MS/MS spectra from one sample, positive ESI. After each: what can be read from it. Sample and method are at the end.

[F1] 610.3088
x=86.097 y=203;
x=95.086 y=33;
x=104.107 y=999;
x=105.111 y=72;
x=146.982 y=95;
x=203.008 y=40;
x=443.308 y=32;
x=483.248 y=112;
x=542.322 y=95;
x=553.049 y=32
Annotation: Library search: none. Formula: undetermined. Small ions: 104.107 C5H14NO+, 86.097 C5H12N+. Observed at 5.1 min.

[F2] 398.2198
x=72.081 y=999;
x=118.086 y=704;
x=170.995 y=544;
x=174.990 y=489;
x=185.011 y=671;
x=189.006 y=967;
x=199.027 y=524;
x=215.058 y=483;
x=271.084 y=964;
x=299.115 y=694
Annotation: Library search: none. Formula: undetermined. Small ions: 118.086 C5H12NO2+, 72.081 C4H10N+. Observed at 5.9 min.

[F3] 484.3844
x=57.070 y=182 C4H9+;
x=71.086 y=231 C5H11+;
x=73.065 y=43 C4H9O+;
x=83.086 y=42 C6H11+;
x=85.101 y=242 C6H13+;
x=89.060 y=999 C4H9O2+;
x=90.063 y=41;
x=104.107 y=149;
x=133.086 y=417 C6H13O3+;
x=177.113 y=66 C8H17O4+
Annotation: Tentatively CCCCCCCCCCOCCOCCOCCOCCOCCOCCOCCO or a related isomer (C24H50O8, [M+NH4]+). Likely class: Organooxygen compounds. Observed at 5.4 min.
Ranked candidates for C24H50O8 [M+NH4]+: CCCCCCCCCCOCCOCCOCCOCCOCCOCCOCCO (0.65); something else (0.35)

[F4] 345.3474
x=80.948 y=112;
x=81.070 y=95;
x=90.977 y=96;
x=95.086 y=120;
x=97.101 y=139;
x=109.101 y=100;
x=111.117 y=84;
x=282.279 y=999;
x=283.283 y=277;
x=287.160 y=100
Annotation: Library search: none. Candidate ion formulas, none certain: C20H45N2O2+ 0.19. Small ions: 111.117 C8H15+, 109.101 C8H13+, 97.101 C7H13+, 95.086 C7H11+, 81.070 C6H9+. Observed at 5.4 min.

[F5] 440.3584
x=57.070 y=172 C4H9+;
x=71.086 y=260 C5H11+;
x=83.086 y=113 C6H11+;
x=85.101 y=201 C6H13+;
x=89.060 y=999 C4H9O2+;
x=90.977 y=116;
x=98.984 y=159;
x=133.086 y=525 C6H13O3+;
x=155.010 y=245;
x=283.176 y=104 C12H27O7+
Annotation: Tentatively CCCCCCCCCCOCCOCCOCCOCCOCCOCCO or a related isomer (C22H46O7, [M+NH4]+). Likely class: Organooxygen compounds. Observed at 5.4 min.
Ranked candidates for C22H46O7 [M+NH4]+: CCCCCCCCCCOCCOCCOCCOCCOCCOCCO (0.43); CC(C)CCCCCCCOCCOCCOCCOCCOCCOCCO (0.04); something else (0.53)

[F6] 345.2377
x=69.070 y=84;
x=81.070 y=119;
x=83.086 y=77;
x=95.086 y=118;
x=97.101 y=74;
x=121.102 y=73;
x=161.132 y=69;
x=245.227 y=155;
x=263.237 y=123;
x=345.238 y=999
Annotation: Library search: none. Formula: undetermined. Small ions: 161.132 C12H17+, 121.102 C9H13+, 97.101 C7H13+, 95.086 C7H11+, 83.086 C6H11+, 81.070 C6H9+, 69.070 C5H9+. Observed at 5.9 min.

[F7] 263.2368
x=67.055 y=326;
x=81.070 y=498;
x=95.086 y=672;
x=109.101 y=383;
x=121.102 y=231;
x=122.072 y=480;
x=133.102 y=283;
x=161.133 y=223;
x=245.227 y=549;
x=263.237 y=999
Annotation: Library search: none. Formula: undetermined. Precursor loses H2O to 245.227. Small ions: 161.133 C12H17+, 133.102 C10H13+, 121.102 C9H13+, 109.101 C8H13+, 95.086 C7H11+, 81.070 C6H9+, 67.055 C5H7+. Observed at 5.6 min.

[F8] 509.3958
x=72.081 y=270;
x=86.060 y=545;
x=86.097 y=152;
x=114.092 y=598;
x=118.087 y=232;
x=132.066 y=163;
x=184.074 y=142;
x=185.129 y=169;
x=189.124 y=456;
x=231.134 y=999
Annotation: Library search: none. Candidate ion formulas, none certain: C29H53N2O5+ 0.53. Assuming C29H53N2O5+: fragment formulas: 231.134 C10H19N2O4+, 189.124 C8H17N2O3+, 185.129 C9H17N2O2+, 132.066 C5H10NO3+, 118.087 C5H12NO2+, 114.092 C6H12NO+, 86.097 C5H12N+, 86.060 C4H8NO+, 72.081 C4H10N+. Observed at 5.2 min.

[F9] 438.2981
x=57.070 y=191 C4H9+;
x=71.086 y=158 C5H11+;
x=85.101 y=190 C6H13+;
x=89.060 y=999;
x=133.086 y=413;
x=160.097 y=344 C7H14NO3+;
x=266.284 y=974 C18H36N+;
x=267.287 y=230;
x=284.295 y=478 C18H38NO+;
x=420.288 y=187 C21H43NO5P+
Annotation: Likely the lipid LPE O-16:1 (C21H44NO6P, [M+H]+). Observed at 5.4 min.

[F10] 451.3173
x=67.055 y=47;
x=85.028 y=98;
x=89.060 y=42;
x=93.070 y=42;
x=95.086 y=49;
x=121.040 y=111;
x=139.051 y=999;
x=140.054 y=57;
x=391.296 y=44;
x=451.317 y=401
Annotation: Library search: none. Formula: undetermined. Small ions: 139.051 C6H7N2O2+, 85.028 C4H5O2+. Observed at 4.8 min.

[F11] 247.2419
x=81.070 y=245 C6H9+;
x=93.070 y=173 C7H9+;
x=95.086 y=301 C7H11+;
x=107.086 y=179 C8H11+;
x=109.101 y=168 C8H13+;
x=121.101 y=292 C9H13+;
x=124.087 y=999;
x=135.117 y=268 C10H15+;
x=149.133 y=201 C11H17+;
x=247.242 y=557 C18H31+ (precursor)
Annotation: Ion formula C18H31+; adduct and structure open. Observed at 5.9 min.
Ranked candidates: octadeca-7,9,12-trien-6-ol, CCCCCC=CCC=CC=CC(O)CCCCC as [M+H-H2O]+ (0.16); octadeca-9,12,15-trien-8-ol, CCC=CCC=CCC=CC(O)CCCCCCC as [M+H-H2O]+ (0.08); octadeca-3,6,9,12-tetraene, CCC=CCC=CCC=CCC=CCCCCC as [M+H]+ (0.06); something else (0.70)

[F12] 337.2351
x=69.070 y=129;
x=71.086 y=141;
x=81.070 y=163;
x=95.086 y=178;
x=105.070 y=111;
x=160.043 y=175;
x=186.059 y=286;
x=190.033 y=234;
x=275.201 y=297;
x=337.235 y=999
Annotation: Tentative composition C18H34NaO4+. This ion alone may not settle the call. Observed at 5.3 min.

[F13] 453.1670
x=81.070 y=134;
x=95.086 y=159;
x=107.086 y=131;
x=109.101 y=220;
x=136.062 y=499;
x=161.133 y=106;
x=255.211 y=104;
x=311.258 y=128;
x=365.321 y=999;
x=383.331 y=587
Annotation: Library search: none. Formula: undetermined. Small ions: 161.133 C12H17+, 136.062 C5H6N5+, 109.101 C8H13+, 107.086 C8H11+, 95.086 C7H11+, 81.070 C6H9+. Observed at 5.0 min.

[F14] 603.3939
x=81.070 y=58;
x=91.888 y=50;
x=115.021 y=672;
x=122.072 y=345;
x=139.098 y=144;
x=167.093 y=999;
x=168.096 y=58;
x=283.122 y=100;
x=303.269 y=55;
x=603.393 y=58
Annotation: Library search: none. Formula: undetermined. Small ions: 167.093 C7H11N4O+, 139.098 C6H11N4+, 122.072 C6H8N3+, 81.070 C6H9+. Observed at 5.2 min.

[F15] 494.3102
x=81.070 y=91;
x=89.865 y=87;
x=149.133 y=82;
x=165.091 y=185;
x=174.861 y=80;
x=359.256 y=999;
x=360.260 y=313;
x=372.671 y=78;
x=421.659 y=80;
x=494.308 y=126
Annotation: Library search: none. Formula: undetermined. Small ions: 149.133 C11H17+, 81.070 C6H9+. Observed at 4.7 min.

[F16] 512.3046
x=81.070 y=81 C6H9+;
x=126.022 y=755 C2H8NO3S+;
x=151.076 y=999 C9H11O2+;
x=152.079 y=124;
x=175.113 y=59 C12H15O+;
x=181.212 y=44;
x=189.128 y=83 C13H17O+;
x=191.108 y=134 C12H15O2+;
x=248.765 y=48;
x=362.236 y=67 C18H36NO4S+
Annotation: C27H46NO6S+; most likely C27H45NO6S as [M+H]+. No structure assigned. Observed at 5.2 min.
Ranked candidates for C27H45NO6S [M+H]+: Cc1c(O)cc2c(c1C)OC(C)(CCCC(C)CCCC(C)CCC(=O)NCCS(=O)(=O)O)CC2 (in silico) (0.17); something else (0.83)

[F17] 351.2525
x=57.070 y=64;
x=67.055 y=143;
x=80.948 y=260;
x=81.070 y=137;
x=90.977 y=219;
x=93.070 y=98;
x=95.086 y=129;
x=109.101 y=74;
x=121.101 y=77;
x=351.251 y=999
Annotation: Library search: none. Formula: undetermined. Small ions: 121.101 C9H13+, 109.101 C8H13+, 95.086 C7H11+, 93.070 C7H9+, 81.070 C6H9+, 67.055 C5H7+, 57.070 C4H9+. Observed at 5.9 min.

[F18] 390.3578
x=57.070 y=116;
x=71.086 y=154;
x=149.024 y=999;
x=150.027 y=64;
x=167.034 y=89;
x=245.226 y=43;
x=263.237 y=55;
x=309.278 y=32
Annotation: Ion formula C22H48NO4+; adduct and structure open. Observed at 5.6 min.

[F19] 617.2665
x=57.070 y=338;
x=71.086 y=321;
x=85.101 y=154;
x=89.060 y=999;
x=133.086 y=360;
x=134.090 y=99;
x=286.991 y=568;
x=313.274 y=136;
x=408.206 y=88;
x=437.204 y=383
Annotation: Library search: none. Candidate ion formulas, none certain: C26H41N4O13+ 0.59. Assuming C26H41N4O13+: assigned ions: 437.204 C20H29N4O7+, 313.274 C19H37O3+, 133.086 C6H13O3+, 89.060 C4H9O2+, 85.101 C6H13+, 71.086 C5H11+, 57.070 C4H9+. Precursor loses C6H12O6 to 437.204. Observed at 5.3 min.

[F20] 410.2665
x=84.081 y=999 C5H10N+;
x=89.060 y=109 C4H9O2+;
x=91.889 y=84;
x=130.087 y=107 C6H12NO2+;
x=238.253 y=855 C16H32N+;
x=239.257 y=174;
x=256.263 y=396 C16H34NO+;
x=392.257 y=130 C19H39NO5P+;
x=393.259 y=79;
x=410.266 y=242 C19H41NO6P+ (precursor)
Annotation: Likely the lipid LPE O-14:1 (C19H40NO6P, [M+H]+). Observed at 4.9 min.

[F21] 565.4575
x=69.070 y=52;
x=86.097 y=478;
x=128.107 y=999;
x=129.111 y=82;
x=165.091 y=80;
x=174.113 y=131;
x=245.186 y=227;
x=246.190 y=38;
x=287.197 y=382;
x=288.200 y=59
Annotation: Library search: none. Candidate ion formulas, none certain: C33H61N2O5+ 0.75. Assuming C33H61N2O5+: main product ions: 287.197 C14H27N2O4+, 245.186 C12H25N2O3+, 174.113 C8H16NO3+, 165.091 C10H13O2+, 128.107 C7H14NO+, 86.097 C5H12N+, 69.070 C5H9+. Observed at 5.6 min.

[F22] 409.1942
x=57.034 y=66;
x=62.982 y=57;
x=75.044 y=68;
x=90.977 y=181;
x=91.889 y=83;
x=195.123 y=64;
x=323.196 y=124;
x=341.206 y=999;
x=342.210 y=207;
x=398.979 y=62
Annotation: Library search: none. Formula: undetermined. Small ions: 75.044 C3H7O2+, 57.034 C3H5O+. Observed at 5.5 min.

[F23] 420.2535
x=91.890 y=177;
x=105.070 y=967 C8H9+;
x=192.066 y=93 C10H10NO3+;
x=296.128 y=243 C18H18NO3+;
x=321.211 y=132;
x=321.241 y=174;
x=339.221 y=362 C22H29NO2+•;
x=341.267 y=143;
x=357.232 y=244;
x=420.254 y=999 C27H34NO3+ (precursor)
Annotation: Tentative composition C27H34NO3+. Observed at 5.9 min.
Ranked candidates for C27H33NO3 [M+H]+: Isohericerin, COc1cc2c(c(O)c1CC=C(C)CCC=C(C)C)CN(CCc1ccccc1)C2=O (0.15); Hericerin, COc1cc2c(c(O)c1CC=C(C)CCC=C(C)C)C(=O)N(CCc1ccccc1)C2 (0.07); COc1cc2c(c(O)c1CC=C(C)CCC=C(C)C)CN(Cc1ccccc1C)C2=O (0.04); something else (0.74)

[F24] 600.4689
x=87.044 y=61 C4H7O2+;
x=89.060 y=999 C4H9O2+;
x=90.063 y=54;
x=91.888 y=38;
x=133.086 y=745 C6H13O3+;
x=134.090 y=48;
x=177.112 y=184 C8H17O4+;
x=327.202 y=39;
x=415.254 y=139 C18H39O10+;
x=416.256 y=35
Annotation: [M+NH4]+ of C30H62O10; probably Polidocanol, CCCCCCCCCCCCOCCOCCOCCOCCOCCOCCOCCOCCOCCO or a near isomer. Likely class: Organooxygen compounds. Observed at 5.9 min.
Ranked candidates for C30H62O10 [M+NH4]+: Polidocanol, CCCCCCCCCCCCOCCOCCOCCOCCOCCOCCOCCOCCOCCO (0.85); something else (0.15)

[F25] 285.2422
x=57.070 y=212 C4H9+;
x=67.055 y=397 C5H7+;
x=69.070 y=249 C5H9+;
x=81.070 y=650 C6H9+;
x=95.086 y=761 C7H11+;
x=107.086 y=219 C8H11+;
x=109.101 y=328 C8H13+;
x=121.101 y=258 C9H13+;
x=201.055 y=999;
x=285.243 y=231 C17H33O3+ (precursor)
Annotation: Ion formula C17H33O3+; adduct and structure open. Observed at 4.8 min.

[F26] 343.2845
x=67.055 y=552 C5H7+;
x=71.086 y=295 C5H11+;
x=81.070 y=867 C6H9+;
x=85.101 y=286 C6H13+;
x=95.086 y=999 C7H11+;
x=109.101 y=480 C8H13+;
x=133.102 y=271 C10H13+;
x=163.075 y=323;
x=264.269 y=344;
x=279.232 y=365 C18H31O2+
Annotation: Tentatively the lipid FA 18:1;O2 ethyl ester (C20H38O4, [M+H]+). Observed at 5.8 min.

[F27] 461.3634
x=69.070 y=68 C5H9+;
x=81.070 y=82 C6H9+;
x=95.086 y=81 C7H11+;
x=109.101 y=84 C8H13+;
x=140.069 y=216;
x=164.083 y=63;
x=165.091 y=999 C10H13O2+;
x=166.094 y=56;
x=205.123 y=105 C13H17O2+;
x=444.360 y=98
Annotation: Tentative composition C29H49O4+. Likely class: Prenol lipids. Observed at 6.1 min.
Ranked candidates for C29H48O4 [M+H]+: 13'-carboxy-alpha-tocopherol, Cc1c(C)c2c(c(C)c1O)CCC(C)(CCCC(C)CCCC(C)CCCC(C)C(=O)O)O2 (0.39); something else (0.61)

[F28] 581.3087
x=69.070 y=128 C5H9+;
x=81.070 y=195 C6H9+;
x=83.086 y=199 C6H11+;
x=95.086 y=208 C7H11+;
x=98.984 y=380 H4O4P+;
x=109.101 y=176 C8H13+;
x=121.102 y=142 C9H13+;
x=155.011 y=999 C3H8O5P+;
x=339.289 y=553 C21H39O3+;
x=340.293 y=146
Annotation: Tentatively the lipid LPI 18:1 (C27H51O12P, [M+H-H2O]+). Observed at 5.5 min.

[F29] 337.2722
x=67.055 y=410 C5H7+;
x=69.070 y=429 C5H9+;
x=81.070 y=685 C6H9+;
x=83.086 y=477 C6H11+;
x=89.060 y=598;
x=95.086 y=793 C7H11+;
x=109.101 y=392 C8H13+;
x=113.060 y=455 C6H9O2+;
x=121.101 y=366 C9H13+;
x=151.097 y=999
Annotation: Ion formula C21H37O3+; adduct and structure open. Observed at 6.0 min.
Ranked candidates for C21H36O3 [M+H]+: CCCCCC=CCC=CCCCCCC=CC(=O)CC(O)CO (in silico) (0.14); CCCCCCCCC=CC=C(C)C1CCCC(CC(=O)OC)O1 (0.03); something else (0.83)

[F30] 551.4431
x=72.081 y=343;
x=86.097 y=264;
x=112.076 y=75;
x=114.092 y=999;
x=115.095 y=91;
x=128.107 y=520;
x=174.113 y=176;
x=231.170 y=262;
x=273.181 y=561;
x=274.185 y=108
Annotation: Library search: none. Candidate ion formulas, none certain: C32H59N2O5+ 0.27. Small ions: 174.113 C8H16NO3+, 128.107 C7H14NO+, 114.092 C6H12NO+, 112.076 C6H10NO+, 86.097 C5H12N+, 72.081 C4H10N+. Observed at 5.5 min.

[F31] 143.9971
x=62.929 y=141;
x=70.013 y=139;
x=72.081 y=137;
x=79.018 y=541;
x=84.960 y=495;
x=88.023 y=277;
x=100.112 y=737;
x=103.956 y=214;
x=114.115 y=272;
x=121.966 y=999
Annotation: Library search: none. Formula: undetermined. Small ions: 79.018 C5H3O+. Observed at 4.6 min.

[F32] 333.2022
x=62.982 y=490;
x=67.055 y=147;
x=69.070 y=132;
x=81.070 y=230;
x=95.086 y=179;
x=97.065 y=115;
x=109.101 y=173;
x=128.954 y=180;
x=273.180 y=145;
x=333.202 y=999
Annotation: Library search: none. Formula: undetermined. Small ions: 109.101 C8H13+, 97.065 C6H9O+, 95.086 C7H11+, 81.070 C6H9+, 69.070 C5H9+, 67.055 C5H7+. Observed at 4.7 min.

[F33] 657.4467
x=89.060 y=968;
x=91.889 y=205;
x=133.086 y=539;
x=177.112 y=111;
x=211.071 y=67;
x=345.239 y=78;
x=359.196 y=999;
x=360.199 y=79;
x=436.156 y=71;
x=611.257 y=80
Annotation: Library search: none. Formula: undetermined. Small ions: 133.086 C6H13O3+, 89.060 C4H9O2+. Observed at 6.1 min.

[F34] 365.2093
x=57.070 y=256 C4H9+;
x=67.055 y=59 C5H7+;
x=71.086 y=153 C5H11+;
x=81.070 y=141 C6H9+;
x=85.101 y=93 C6H13+;
x=95.086 y=188 C7H11+;
x=97.101 y=77 C7H13+;
x=98.984 y=134 H4O4P+;
x=109.101 y=78 C8H13+;
x=155.011 y=999 C3H8O5P+
Annotation: Tentative composition C17H34O6P+. Observed at 4.8 min.
